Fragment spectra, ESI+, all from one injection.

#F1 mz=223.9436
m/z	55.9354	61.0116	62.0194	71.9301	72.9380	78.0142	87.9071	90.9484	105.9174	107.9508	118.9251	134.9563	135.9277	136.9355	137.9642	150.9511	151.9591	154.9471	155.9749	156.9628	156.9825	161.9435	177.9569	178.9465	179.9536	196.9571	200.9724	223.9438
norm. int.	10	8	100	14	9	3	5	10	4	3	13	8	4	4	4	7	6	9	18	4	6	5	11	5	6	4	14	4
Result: Likely inorganic or metal-containing ion. Confidence 0.80. Retention 2.4 min.

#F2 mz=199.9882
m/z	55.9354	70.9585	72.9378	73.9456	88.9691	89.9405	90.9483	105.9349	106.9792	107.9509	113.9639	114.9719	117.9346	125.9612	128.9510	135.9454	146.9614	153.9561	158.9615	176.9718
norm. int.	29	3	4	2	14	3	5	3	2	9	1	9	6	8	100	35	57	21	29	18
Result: Likely inorganic or metal-containing ion. Confidence 0.80. Retention 2.4 min.

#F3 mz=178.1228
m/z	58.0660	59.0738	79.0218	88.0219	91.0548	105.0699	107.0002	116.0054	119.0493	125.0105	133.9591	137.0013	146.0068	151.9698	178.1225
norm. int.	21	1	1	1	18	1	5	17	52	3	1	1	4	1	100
assignment	C3H8N+	-	-	-	C7H7+ loss of C4H9NO	-	-	-	C8H7O+ loss of C3H9N	-	-	-	-	-	precursor
Result: Likely formula C11H16NO ([M]+, ion C11H16NO+). Confidence 0.78. Retention 2.4 min.
Chance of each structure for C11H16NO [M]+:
38% (2-formylphenyl)methyl-trimethylazanium, C[N+](C)(C)Cc1ccccc1C=O
16% (3-formylphenyl)methyl-trimethylazanium, C[N+](C)(C)Cc1cccc(C=O)c1
14% trimethyl(phenacyl)azanium, C[N+](C)(C)CC(=O)c1ccccc1
6% (4-formylphenyl)methyl-trimethylazanium, C[N+](C)(C)Cc1ccc(C=O)cc1
26% other

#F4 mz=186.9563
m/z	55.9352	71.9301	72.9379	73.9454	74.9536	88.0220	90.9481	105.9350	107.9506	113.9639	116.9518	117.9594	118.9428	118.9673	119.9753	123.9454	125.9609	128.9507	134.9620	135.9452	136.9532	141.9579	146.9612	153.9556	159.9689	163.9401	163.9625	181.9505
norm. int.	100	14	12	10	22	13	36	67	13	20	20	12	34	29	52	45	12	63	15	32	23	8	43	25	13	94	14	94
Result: Likely inorganic or metal-containing ion. Confidence 0.80. Retention 2.4 min.

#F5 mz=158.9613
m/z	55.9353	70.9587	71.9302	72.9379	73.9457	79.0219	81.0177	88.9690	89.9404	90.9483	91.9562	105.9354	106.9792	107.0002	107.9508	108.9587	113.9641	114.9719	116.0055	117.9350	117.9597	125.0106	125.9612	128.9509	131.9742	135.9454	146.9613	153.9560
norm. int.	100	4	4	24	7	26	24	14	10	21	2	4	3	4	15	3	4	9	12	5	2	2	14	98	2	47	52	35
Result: Likely inorganic or metal-containing ion. Confidence 0.80. Retention 2.5 min.

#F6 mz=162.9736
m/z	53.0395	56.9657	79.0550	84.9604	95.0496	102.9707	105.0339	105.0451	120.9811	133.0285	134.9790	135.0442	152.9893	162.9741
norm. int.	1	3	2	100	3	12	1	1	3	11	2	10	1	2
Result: Likely calcium adduct ion: CaC3H7O3S+. Confidence 0.60. Retention 2.5 min.

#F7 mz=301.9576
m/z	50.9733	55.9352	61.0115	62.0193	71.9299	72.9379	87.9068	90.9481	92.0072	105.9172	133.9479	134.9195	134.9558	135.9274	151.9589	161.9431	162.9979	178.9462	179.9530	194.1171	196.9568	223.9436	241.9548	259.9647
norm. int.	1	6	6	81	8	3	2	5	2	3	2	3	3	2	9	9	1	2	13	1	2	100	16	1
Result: Likely inorganic or metal-containing ion. Confidence 0.80. Retention 2.5 min.

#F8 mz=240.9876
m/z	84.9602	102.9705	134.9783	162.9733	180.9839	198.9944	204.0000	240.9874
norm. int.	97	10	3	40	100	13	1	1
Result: Likely inorganic or metal-containing ion. Confidence 0.80. Retention 2.5 min.

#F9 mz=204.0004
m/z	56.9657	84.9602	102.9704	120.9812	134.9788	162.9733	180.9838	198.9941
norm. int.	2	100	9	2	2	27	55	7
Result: Likely inorganic or metal-containing ion. Confidence 0.80. Retention 2.5 min.

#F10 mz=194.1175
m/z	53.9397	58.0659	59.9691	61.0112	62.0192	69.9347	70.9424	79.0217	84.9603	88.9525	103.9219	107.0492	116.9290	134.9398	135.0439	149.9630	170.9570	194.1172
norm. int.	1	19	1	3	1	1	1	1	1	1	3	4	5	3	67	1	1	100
assignment	-	C3H8N+	-	-	-	-	-	-	-	-	-	C7H7O+ loss of C4H9NO	-	-	C8H7O2+ loss of C3H9N	-	-	precursor
Result: Tentative composition C11H16NO2+. The call may need more than this one scan. Confidence 0.67. Retention 2.5 min.

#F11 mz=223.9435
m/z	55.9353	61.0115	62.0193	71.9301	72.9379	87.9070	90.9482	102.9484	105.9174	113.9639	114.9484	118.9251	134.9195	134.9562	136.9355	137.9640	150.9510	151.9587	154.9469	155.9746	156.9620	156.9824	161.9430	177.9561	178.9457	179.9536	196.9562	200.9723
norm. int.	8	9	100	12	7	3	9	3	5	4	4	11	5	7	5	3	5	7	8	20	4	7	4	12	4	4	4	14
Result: Likely inorganic or metal-containing ion. Confidence 0.80. Retention 2.5 min.

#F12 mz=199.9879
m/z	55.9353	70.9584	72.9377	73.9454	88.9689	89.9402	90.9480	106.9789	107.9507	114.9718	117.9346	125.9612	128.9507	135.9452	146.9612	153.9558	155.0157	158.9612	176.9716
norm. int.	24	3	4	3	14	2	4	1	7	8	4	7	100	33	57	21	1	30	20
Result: Likely inorganic or metal-containing ion. Confidence 0.80. Retention 2.5 min.

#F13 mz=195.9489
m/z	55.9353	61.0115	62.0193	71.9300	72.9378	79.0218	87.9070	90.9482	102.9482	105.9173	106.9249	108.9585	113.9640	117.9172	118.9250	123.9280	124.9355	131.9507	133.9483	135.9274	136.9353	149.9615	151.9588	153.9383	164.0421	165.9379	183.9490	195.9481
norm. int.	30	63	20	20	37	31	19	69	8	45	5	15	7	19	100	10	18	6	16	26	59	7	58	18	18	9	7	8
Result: Likely inorganic or metal-containing ion. Confidence 0.80. Retention 2.5 min.

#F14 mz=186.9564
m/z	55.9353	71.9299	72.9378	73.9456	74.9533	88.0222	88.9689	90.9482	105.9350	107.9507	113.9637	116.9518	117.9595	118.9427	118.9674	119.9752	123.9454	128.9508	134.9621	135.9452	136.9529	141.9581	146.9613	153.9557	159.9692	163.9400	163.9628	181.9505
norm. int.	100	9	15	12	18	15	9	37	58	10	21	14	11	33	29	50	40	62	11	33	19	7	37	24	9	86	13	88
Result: Likely inorganic or metal-containing ion. Confidence 0.80. Retention 2.5 min.

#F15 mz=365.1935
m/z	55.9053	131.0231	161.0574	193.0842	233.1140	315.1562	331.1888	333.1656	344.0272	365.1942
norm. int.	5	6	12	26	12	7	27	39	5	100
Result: Tentative composition C18H30NaO6+. This scan alone may not settle the call. Retention 2.5 min.

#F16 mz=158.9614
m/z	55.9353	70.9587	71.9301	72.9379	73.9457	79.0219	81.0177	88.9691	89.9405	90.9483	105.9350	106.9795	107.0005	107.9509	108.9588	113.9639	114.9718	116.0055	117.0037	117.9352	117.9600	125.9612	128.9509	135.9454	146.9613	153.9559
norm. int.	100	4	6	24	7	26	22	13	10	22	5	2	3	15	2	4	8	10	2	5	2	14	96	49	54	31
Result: Likely inorganic or metal-containing ion. Confidence 0.80. Retention 2.5 min.

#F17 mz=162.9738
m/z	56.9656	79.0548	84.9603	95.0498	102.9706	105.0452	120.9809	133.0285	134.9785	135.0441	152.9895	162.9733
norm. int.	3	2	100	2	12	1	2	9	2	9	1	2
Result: Likely calcium adduct ion: CaC3H7O3S+. Confidence 0.60. Retention 2.5 min.

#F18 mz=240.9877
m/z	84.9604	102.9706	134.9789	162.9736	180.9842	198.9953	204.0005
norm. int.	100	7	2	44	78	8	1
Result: Likely inorganic or metal-containing ion. Confidence 0.80. Retention 2.5 min.

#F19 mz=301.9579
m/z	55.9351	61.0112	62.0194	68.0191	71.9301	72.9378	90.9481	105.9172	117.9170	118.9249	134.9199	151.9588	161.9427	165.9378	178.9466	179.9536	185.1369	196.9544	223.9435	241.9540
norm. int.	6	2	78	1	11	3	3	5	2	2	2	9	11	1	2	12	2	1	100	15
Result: Likely inorganic or metal-containing ion. Confidence 0.80. Retention 2.5 min.

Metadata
Species: Acalypha siamensis
Mass spectrometer: Q Exactive
This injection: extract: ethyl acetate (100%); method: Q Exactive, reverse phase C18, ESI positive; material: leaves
Project: sdiv ecometabolomics toydataset
